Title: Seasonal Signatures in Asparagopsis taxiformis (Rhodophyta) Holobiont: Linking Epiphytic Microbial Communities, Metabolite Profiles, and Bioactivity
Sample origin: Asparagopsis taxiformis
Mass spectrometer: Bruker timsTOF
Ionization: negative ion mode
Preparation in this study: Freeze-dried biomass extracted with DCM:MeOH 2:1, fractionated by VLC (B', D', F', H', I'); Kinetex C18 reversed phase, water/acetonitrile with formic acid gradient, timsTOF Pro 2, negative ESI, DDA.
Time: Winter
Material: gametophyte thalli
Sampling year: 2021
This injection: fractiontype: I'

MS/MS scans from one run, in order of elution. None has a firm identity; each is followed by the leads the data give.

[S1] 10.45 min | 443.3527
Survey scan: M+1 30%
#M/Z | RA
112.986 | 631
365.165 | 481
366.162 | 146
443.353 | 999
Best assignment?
The ion is C29H47O3-. A better scan would help confirm this. Some main peaks are unassigned, so the spectrum may be mixed.

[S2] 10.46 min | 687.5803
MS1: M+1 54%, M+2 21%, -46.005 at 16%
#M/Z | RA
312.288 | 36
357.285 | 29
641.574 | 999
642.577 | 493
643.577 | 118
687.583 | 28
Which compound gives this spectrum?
Likely inorganic or metal-containing ion.

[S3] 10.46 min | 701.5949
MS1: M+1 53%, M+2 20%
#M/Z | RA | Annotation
312.291 | 52 | 
641.574 | 999 | C39H77O6- loss of C2H4O2
642.576 | 556 | 
643.574 | 143 | 
What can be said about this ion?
Best ion formula, uncertain: C41H81O8-. This ion alone may not settle the call.

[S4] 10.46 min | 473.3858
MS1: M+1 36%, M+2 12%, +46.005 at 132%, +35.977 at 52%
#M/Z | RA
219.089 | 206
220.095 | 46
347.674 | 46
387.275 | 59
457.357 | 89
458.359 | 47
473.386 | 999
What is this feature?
Best ion formula, uncertain: C27H53O6-. A better scan would help confirm this.

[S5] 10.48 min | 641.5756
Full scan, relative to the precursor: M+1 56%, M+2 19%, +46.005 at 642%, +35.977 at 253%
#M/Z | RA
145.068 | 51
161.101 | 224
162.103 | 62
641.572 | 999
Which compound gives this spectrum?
Best ion formula, uncertain: C39H77O6-. A better scan would help confirm this.

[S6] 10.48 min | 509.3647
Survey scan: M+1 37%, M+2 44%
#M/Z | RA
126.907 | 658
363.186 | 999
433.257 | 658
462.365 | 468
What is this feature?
Best ion formula, uncertain: C33H49O4-. A better scan would help confirm this. Some main peaks are unassigned, so the spectrum may be mixed.

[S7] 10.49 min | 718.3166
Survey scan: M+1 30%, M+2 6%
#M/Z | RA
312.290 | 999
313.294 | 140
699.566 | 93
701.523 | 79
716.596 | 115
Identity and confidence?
Formula candidates: C39H48N3O8S- (60% of fragment height).

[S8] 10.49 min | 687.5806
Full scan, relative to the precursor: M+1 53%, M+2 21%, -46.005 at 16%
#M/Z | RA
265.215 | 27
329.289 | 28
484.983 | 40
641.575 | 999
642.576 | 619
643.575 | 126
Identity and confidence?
Likely inorganic or metal-containing ion.

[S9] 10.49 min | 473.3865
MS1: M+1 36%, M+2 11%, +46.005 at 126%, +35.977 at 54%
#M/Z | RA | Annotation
219.088 | 48 | C9H15O6-
329.293 | 40 | 
457.354 | 57 | C26H49O6- loss of CH4
473.385 | 999 | precursor
Which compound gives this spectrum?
Best ion formula, uncertain: C27H53O6-. A better scan would help confirm this.

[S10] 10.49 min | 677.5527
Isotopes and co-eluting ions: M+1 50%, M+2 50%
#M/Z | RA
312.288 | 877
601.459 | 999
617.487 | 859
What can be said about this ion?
Likely inorganic or metal-containing ion. A better scan would help confirm this.

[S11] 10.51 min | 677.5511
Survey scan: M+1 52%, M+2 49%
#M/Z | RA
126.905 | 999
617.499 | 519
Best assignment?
Likely inorganic or metal-containing ion. A better scan would help confirm this.

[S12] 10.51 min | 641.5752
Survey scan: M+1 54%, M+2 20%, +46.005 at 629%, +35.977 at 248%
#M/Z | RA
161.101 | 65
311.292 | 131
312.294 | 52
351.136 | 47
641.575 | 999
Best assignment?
Best ion formula, uncertain: C39H77O6-. A better scan would help confirm this.

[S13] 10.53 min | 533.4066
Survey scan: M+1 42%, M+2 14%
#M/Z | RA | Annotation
473.386 | 999 | C27H53O6- loss of C2H4O2
474.387 | 331 | 
475.384 | 71 | 
Annotation?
Best ion formula, uncertain: C29H57O8-. This ion alone may not settle the call.

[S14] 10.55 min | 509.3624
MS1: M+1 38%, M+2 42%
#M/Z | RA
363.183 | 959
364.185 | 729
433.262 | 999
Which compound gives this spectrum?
Best ion formula, uncertain: C33H49O4-. A better scan would help confirm this. Some main peaks are unassigned, so the spectrum may be mixed.

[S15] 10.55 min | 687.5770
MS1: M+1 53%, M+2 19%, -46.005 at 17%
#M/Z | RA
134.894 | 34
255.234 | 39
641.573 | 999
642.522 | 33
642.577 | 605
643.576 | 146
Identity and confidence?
Likely inorganic or metal-containing ion.

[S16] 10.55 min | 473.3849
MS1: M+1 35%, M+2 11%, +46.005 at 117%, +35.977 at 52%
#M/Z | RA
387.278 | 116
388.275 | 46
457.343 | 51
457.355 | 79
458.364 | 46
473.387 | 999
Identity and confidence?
Best ion formula, uncertain: C27H53O6-. A better scan would help confirm this.

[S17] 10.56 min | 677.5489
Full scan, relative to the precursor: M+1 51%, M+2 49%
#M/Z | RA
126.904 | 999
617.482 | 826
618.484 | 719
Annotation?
Likely inorganic or metal-containing ion. A better scan would help confirm this.

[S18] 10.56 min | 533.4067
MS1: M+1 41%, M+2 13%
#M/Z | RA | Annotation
473.385 | 999 | C27H53O6- loss of C2H4O2
474.388 | 378 | 
475.387 | 77 | 
Best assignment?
Best ion formula, uncertain: C29H57O8-. This ion alone may not settle the call.

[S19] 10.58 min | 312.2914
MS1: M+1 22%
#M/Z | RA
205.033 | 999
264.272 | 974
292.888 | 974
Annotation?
The ion is C19H38NO2-. A better scan would help confirm this.

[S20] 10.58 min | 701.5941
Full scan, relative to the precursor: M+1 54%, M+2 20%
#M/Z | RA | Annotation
641.574 | 999 | C39H77O6- loss of C2H4O2
642.577 | 514 | 
643.577 | 113 | 
What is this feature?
Best ion formula, uncertain: C41H81O8-. This ion alone may not settle the call.

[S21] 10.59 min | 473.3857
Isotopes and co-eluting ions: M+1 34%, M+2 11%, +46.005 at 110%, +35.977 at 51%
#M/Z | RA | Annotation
219.087 | 56 | C9H15O6-
387.274 | 49 | C21H39O6- loss of C6H14
457.351 | 104 | 
458.360 | 60 | 
473.385 | 999 | precursor
What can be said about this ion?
Best ion formula, uncertain: C27H53O6-. A better scan would help confirm this.

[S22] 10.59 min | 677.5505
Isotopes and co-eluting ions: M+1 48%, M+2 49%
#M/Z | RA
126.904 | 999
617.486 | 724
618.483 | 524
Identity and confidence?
Likely inorganic or metal-containing ion. A better scan would help confirm this.

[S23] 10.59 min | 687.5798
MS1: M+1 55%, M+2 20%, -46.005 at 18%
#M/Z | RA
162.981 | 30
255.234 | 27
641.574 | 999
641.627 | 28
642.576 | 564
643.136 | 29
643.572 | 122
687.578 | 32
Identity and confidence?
Likely inorganic or metal-containing ion.

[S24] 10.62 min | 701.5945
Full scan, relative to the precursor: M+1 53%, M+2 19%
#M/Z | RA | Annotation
312.291 | 27 | 
641.573 | 999 | C39H77O6- loss of C2H4O2
642.575 | 520 | 
643.576 | 136 | 
Which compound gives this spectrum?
Best ion formula, uncertain: C41H81O8-. This ion alone may not settle the call.

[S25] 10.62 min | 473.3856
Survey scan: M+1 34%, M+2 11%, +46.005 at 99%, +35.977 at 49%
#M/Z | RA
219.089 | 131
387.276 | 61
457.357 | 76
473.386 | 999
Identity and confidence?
The ion is C27H53O6-. A better scan would help confirm this.

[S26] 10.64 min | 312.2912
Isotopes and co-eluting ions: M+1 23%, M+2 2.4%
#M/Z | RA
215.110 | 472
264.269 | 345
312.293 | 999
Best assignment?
The ion is C19H38NO2-. A better scan would help confirm this.

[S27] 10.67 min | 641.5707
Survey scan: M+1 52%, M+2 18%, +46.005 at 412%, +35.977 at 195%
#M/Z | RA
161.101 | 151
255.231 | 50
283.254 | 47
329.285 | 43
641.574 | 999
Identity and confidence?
Best ion formula, uncertain: C39H77O6-. A better scan would help confirm this.

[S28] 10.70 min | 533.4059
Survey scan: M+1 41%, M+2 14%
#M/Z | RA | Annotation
473.385 | 999 | C27H53O6- loss of C2H4O2
474.388 | 433 | 
475.385 | 63 | 
What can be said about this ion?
Best ion formula, uncertain: C29H57O8-. This ion alone may not settle the call.

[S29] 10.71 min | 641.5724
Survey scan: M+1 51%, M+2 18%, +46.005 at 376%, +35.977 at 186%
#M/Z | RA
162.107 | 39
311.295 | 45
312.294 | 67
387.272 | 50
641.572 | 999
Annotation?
Best ion formula, uncertain: C39H77O6-. A better scan would help confirm this.

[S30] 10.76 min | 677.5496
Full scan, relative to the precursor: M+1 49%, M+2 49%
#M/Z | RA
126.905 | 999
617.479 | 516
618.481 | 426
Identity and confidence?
Best ion formula, uncertain: C39H78ClO6-. This ion alone may not settle the call. Some main peaks are unassigned, so the spectrum may be mixed.
